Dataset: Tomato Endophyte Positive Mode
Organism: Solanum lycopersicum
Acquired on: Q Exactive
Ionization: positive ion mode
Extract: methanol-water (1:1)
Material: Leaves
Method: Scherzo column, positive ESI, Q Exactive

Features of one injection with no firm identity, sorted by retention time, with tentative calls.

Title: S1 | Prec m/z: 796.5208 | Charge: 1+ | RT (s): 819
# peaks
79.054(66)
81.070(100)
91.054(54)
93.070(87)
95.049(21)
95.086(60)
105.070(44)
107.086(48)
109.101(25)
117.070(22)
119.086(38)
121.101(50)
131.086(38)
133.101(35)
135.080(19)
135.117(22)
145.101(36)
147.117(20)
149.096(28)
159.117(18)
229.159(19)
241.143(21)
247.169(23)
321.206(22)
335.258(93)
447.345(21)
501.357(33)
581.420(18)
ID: Fragments with one fitting formula: 159.117 C12H15+, 149.096 C10H13O+, 147.117 C11H15+, 145.101 C11H13+, 135.117 C10H15+, 135.080 C9H11O+, 133.101 C10H13+, 131.086 C10H11+, 121.101 C9H13+, 119.086 C9H11+, 117.070 C9H9+, 109.101 C8H13+, 107.086 C8H11+, 105.070 C8H9+, 95.086 C7H11+, 95.049 C6H7O+, 93.070 C7H9+, 91.054 C7H7+, 81.070 C6H9+, 79.054 C6H7+. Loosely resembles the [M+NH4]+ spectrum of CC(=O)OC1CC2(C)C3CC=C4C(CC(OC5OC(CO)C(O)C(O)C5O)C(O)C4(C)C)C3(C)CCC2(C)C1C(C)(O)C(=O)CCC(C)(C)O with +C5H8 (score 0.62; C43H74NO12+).

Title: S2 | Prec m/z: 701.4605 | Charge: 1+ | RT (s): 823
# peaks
73.029(3) C3H5O2+
79.055(3) C6H7+
81.034(3) C5H5O+
81.070(4) C6H9+
83.050(1) C5H7O+
91.055(2) C7H7+
93.070(3) C7H9+
95.050(1) C6H7O+
95.086(4) C7H11+
102.068(1)
105.070(1) C8H9+
107.086(3) C8H11+
109.102(1) C8H13+
117.091(1) C6H13O2+
119.086(1) C9H11+
121.102(3) C9H13+
136.062(12)
137.067(1)
146.094(1)
163.112(1) C11H15O+
333.203(6)
335.218(11)
389.235(5)
391.249(6) C23H35O5+
447.352(2)
512.576(1)
652.272(1)
701.466(100) C41H65O9+ precursor
ID: Tentative composition C41H65O9+. This ion alone may not settle the call.

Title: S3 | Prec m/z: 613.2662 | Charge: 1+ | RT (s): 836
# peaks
79.054(9) C6H7+
81.034(7) C5H5O+
81.070(13) C6H9+
83.086(6) C6H11+
91.054(9) C7H7+
93.070(11) C7H9+
95.049(7) C6H7O+
95.086(10) C7H11+
105.070(9) C8H9+
107.086(10) C8H11+
109.101(8) C8H13+
119.085(9) C9H11+
121.101(7) C9H13+
131.085(5) C10H11+
133.101(6) C10H13+
135.117(5) C10H15+
145.101(7) C11H13+
147.117(5) C11H15+
149.096(4) C10H13O+
193.122(7) C12H17O2+
243.113(16) C14H15N2O2+
267.159(7) C15H23O4+
275.200(7) C18H27O2+
447.346(5)
535.233(20) C32H31N4O4+ (loss of C2H6O3)
553.245(100) C32H33N4O5+ (loss of C2H4O2)
581.239(12) C33H33N4O6+ (loss of CH4O)
613.270(5) C34H37N4O7+ precursor
ID: Tentative composition C34H37N4O7+.

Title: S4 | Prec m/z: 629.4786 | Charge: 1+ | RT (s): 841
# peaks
71.086(26) C5H11+
79.054(48) C6H7+
81.070(89) C6H9+
83.086(27) C6H11+
91.054(43) C7H7+
93.070(71) C7H9+
95.086(85) C7H11+
97.101(20) C7H13+
99.081(28) C6H11O+
105.070(52) C8H9+
107.086(56) C8H11+
109.101(44) C8H13+
117.070(22) C9H9+
119.086(53) C9H11+
121.101(42) C9H13+
131.086(47) C10H11+
133.101(35) C10H13+
135.117(25) C10H15+
145.101(46) C11H13+
147.117(25) C11H15+
149.133(20) C11H17+
159.117(24) C12H15+
161.133(20) C12H17+
173.133(22) C13H17+
447.347(27) C28H47O4+
515.374(40) C32H51O5+
611.467(68) C39H63O5+ (loss of H2O)
629.481(100) C39H65O6+ precursor
ID: Tentative composition C39H65O6+. This ion alone may not settle the call.

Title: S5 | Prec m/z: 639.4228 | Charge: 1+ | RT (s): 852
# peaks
79.054(4) C6H7+
81.070(4) C6H9+
91.054(2) C7H7+
93.070(4) C7H9+
95.085(5) C7H11+
107.086(1) C8H11+
109.101(1) C8H13+
121.102(1) C9H13+
133.100(1) C10H13+
135.117(1) C10H15+
145.102(1) C11H13+
196.990(1)
217.942(1)
239.761(1)
243.950(1)
268.980(1)
301.244(1)
307.225(1) C17H32NaO3+
333.203(20) C18H30NaO4+
389.231(4)
507.272(1)
535.272(1)
607.249(2)
621.275(4)
639.423(100) C37H60NaO7+ precursor
ID: Tentative composition C37H60NaO7+.

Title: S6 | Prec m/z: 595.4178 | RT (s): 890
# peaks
71.903(1)
196.980(1)
283.151(17) C13H24NaO5+
313.275(1) C19H37O3+
339.179(8) C16H28NaO6+
360.297(1)
433.193(1)
435.243(1)
447.210(1)
462.233(4)
463.236(2)
535.261(12)
595.417(100) C32H60NaO8+ precursor
ID: Ion C32H60NaO8+, likely [M+Na]+ of C32H60O8; structure open. A better scan would help confirm this.

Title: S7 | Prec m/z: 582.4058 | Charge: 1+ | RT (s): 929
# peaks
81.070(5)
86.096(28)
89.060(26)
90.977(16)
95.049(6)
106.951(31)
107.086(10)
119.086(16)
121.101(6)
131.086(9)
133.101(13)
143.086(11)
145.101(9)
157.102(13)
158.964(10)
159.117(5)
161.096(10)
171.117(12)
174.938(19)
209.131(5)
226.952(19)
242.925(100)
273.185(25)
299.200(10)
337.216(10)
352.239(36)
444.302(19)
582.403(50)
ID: Fragments with one fitting formula: 171.117 C13H15+, 157.102 C12H13+, 145.101 C11H13+, 143.086 C11H11+, 133.101 C10H13+, 131.086 C10H11+, 121.101 C9H13+, 119.086 C9H11+, 107.086 C8H11+, 95.049 C6H7O+, 89.060 C4H9O2+, 86.096 C5H12N+, 81.070 C6H9+.
